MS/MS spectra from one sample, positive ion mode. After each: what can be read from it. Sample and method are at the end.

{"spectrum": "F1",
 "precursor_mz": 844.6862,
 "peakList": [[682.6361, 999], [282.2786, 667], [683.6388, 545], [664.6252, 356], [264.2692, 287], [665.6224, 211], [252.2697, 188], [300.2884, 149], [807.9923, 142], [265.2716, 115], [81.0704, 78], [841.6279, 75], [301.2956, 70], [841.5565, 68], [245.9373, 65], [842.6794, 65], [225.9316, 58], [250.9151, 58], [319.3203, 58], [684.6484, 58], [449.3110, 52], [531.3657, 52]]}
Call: Ion formula C48H94NO10+; adduct and structure open. Elutes at 8.0 min.

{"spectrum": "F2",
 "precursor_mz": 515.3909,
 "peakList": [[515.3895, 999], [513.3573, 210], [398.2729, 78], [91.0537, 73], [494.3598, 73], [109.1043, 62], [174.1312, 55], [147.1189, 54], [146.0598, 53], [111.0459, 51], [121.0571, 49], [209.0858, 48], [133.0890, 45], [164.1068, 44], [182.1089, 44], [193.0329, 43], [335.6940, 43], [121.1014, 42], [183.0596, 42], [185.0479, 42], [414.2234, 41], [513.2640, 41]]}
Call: Fragments with one fitting formula: 164.1068 C10H14NO+, 91.0537 C7H7+. Possible markers: 91.0537 (benzyl or tropylium). No formula scored well. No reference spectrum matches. Elutes at 6.7 min.

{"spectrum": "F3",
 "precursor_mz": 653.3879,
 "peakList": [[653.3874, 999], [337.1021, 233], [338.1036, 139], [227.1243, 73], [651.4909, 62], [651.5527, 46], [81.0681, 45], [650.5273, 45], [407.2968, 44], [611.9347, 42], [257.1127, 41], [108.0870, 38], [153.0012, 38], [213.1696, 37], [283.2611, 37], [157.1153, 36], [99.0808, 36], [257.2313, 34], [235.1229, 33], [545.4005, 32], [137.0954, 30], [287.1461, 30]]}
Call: Best ion formula, uncertain: C35H57O11+. A better scan would help confirm this. Elutes at 9.7 min.

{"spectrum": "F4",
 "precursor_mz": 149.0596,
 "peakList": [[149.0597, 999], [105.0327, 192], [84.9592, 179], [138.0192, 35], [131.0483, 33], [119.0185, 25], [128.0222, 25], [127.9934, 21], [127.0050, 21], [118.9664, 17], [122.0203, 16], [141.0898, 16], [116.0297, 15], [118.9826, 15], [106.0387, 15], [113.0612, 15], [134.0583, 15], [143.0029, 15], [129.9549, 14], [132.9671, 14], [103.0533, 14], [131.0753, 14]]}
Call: Ion C9H9O2+, likely [M+H]+ of C9H8O2; structure open. Elutes at 1.1 min.

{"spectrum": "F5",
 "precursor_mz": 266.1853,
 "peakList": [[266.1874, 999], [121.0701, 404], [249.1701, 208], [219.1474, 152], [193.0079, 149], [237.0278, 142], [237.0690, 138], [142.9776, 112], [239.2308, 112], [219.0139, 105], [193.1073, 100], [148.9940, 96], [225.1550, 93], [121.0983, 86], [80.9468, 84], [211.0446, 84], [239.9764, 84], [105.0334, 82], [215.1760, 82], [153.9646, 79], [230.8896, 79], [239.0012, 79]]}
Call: No formula scored well. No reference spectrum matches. Elutes at 2.1 min.

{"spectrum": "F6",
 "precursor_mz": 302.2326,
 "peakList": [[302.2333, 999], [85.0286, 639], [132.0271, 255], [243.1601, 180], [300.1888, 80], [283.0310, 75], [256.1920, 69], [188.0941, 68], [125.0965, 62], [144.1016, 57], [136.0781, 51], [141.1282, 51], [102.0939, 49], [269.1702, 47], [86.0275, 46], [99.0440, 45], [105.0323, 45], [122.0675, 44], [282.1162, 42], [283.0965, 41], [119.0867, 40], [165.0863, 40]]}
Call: Ion formula C16H32NO4+; adduct and structure open. Elutes at 3.3 min.

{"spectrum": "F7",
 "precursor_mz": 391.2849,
 "peakList": [[149.0235, 999, "C8H5O3+"], [145.1005, 359, "C11H13+"], [159.1159, 272, "C12H15+"], [131.0862, 181], [133.0985, 144], [83.0839, 134], [117.0706, 129], [109.0986, 122], [85.1004, 117, "C6H13+"], [81.0700, 114, "C6H9+"], [123.1167, 107, "C9H15+"], [201.1650, 104], [187.1461, 100], [130.0758, 97], [128.0623, 95], [107.0837, 93], [315.3002, 92], [147.1182, 90], [95.0839, 89], [199.1460, 89], [289.2904, 81], [121.1020, 78]]}
Call: Ion C24H39O4+, likely [M+H]+ of C24H38O4; structure open. (p = 0.81). Elutes at 8.2 min.

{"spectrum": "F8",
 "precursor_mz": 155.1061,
 "peakList": [[109.1006, 999, "C8H13+ (loss of CH2O2)"], [137.0964, 333, "C9H13O+ (loss of H2O)"], [155.1072, 190, "C9H15O2+ precursor"], [110.1049, 95], [95.0836, 85], [95.0494, 56, "C6H7O+ (loss of C3H8O)"], [109.0702, 52], [81.0318, 49]]}
Call: Ion C9H15O2+, likely [M+H]+ of C9H14O2; structure open. A better scan would help confirm this. (p = 0.84). Elutes at 3.8 min.

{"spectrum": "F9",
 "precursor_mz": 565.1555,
 "peakList": [[293.1398, 999], [133.0851, 669, "C6H13O3+"], [151.0376, 664, "C8H7O3+"], [433.1100, 587, "C21H21O10+ (loss of C5H8O4)"], [445.1851, 569], [313.0706, 512, "C17H13O6+"], [123.0430, 419, "C7H7O2+"], [177.1112, 352, "C8H17O4+"], [565.1548, 320, "C26H29O14+ precursor"], [547.3317, 290], [89.0583, 289], [446.1845, 235], [427.1753, 229], [283.0622, 205], [294.1398, 185, "C23H18+•"], [221.1373, 166, "C10H21O5+"], [247.1308, 166], [275.1273, 159, "C16H19O4+"], [284.0676, 145, "C16H12O5+•"], [276.1357, 141, "C16H20O4+•"], [279.1265, 137], [303.0847, 137, "C16H15O6+"]]}
Call: Best ion formula, uncertain: C26H29O14+. (p = 0.86). Elutes at 2.9 min.

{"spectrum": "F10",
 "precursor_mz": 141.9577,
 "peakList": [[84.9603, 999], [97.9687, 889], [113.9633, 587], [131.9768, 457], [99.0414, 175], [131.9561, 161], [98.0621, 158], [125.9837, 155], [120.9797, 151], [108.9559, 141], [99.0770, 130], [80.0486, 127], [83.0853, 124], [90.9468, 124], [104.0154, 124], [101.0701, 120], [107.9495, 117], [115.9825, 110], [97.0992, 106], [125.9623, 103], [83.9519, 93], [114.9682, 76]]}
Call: Likely inorganic or metal-containing ion. (p = 0.80). Elutes at 0.7 min.

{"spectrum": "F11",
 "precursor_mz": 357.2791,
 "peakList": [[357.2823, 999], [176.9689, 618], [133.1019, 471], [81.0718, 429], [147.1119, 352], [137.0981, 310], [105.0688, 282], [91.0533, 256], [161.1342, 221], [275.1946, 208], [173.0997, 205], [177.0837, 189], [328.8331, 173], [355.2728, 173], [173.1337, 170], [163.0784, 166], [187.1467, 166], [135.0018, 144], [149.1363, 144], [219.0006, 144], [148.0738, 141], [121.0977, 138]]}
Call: Fragments with one fitting formula: 147.1119 C6H15N2O2+, 91.0533 C7H7+. Possible markers: 91.0533 (benzyl or tropylium). No formula scored well. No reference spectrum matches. Elutes at 8.1 min.

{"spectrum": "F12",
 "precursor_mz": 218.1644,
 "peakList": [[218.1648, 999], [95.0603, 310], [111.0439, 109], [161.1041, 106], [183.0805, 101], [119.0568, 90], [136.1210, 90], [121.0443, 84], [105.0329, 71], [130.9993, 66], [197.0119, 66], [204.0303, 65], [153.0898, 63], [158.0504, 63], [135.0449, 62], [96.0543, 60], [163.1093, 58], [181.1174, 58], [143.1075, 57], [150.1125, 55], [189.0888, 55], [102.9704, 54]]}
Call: Fragments with one fitting formula: 150.1125 C6H16NO3+, 95.0603 C5H7N2+. No formula scored well. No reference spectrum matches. Elutes at 3.1 min.

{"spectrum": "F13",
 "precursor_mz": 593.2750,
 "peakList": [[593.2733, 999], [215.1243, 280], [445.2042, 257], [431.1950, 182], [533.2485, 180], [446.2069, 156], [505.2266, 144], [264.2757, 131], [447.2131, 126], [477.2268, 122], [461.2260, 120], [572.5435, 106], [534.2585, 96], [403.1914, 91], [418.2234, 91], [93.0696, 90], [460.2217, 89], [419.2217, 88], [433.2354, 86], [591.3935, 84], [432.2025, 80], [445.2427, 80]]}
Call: Fragments with one fitting formula: 93.0696 C7H9+. No formula scored well. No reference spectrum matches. Elutes at 7.1 min.

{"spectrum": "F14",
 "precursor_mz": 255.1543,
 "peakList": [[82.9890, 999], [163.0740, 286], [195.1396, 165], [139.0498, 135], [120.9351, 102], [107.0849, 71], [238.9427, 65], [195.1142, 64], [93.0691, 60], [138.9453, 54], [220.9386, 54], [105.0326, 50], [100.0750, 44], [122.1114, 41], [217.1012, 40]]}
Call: No formula scored well. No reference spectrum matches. Elutes at 3.9 min.

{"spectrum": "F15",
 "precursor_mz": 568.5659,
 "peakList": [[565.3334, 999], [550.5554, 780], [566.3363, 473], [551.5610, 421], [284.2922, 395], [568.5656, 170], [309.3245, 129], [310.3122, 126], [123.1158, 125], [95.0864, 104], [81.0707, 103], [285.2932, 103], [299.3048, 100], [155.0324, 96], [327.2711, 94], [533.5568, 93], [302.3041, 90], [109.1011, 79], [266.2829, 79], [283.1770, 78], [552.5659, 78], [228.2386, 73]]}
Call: Ion C36H74NO3+, likely [M+H]+ of C36H73NO3; structure open. Elutes at 9.7 min.

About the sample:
Organism or sample type: Homo sapiens
MS platform: maXis
Preparation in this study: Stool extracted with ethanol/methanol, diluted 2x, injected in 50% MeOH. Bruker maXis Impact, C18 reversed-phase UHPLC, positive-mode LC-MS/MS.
Sample metadata: material: stool; clinical group: vaginal birth; extract: 90% EtOH; treatment: antibiotic use within <6 months
Data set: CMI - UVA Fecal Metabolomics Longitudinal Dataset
Keywords: CMI, GNPS, Fecal, Metabolomics
Repository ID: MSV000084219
